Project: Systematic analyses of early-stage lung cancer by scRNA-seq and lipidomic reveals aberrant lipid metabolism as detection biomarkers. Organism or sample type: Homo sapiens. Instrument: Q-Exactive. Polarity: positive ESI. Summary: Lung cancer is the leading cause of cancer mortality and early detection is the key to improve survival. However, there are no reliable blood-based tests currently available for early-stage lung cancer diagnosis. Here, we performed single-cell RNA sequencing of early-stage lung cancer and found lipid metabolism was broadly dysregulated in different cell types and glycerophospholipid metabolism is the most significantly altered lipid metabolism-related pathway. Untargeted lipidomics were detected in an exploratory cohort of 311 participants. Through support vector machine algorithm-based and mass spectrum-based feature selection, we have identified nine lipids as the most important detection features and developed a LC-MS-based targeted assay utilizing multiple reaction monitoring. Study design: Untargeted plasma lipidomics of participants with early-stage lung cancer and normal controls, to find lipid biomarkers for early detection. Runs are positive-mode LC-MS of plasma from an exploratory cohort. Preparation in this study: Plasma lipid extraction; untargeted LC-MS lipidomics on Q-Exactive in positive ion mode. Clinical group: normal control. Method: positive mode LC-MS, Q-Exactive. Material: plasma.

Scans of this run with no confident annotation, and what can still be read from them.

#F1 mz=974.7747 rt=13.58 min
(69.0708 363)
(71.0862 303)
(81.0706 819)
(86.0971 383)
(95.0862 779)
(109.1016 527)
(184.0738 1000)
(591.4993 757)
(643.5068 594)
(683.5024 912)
Small ions: 109.1016 C8H13+, 95.0862 C7H11+, 86.0971 C5H12N+, 81.0706 C6H9+, 69.0708 C5H9+.

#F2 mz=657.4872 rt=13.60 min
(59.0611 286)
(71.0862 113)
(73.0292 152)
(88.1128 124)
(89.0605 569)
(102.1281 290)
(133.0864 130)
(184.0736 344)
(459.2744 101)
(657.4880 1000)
Small ions: 102.1281 C6H16N+, 89.0605 C4H9O2+, 88.1128 C5H14N+, 73.0292 C3H5O2+, 59.0611 C2H7N2+.

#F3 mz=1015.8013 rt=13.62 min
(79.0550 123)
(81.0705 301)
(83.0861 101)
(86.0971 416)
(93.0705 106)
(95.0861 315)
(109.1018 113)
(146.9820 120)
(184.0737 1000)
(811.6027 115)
Small ions: 109.1018 C8H13+, 95.0861 C7H11+, 86.0971 C5H12N+, 81.0705 C6H9+, 79.0550 C6H7+.
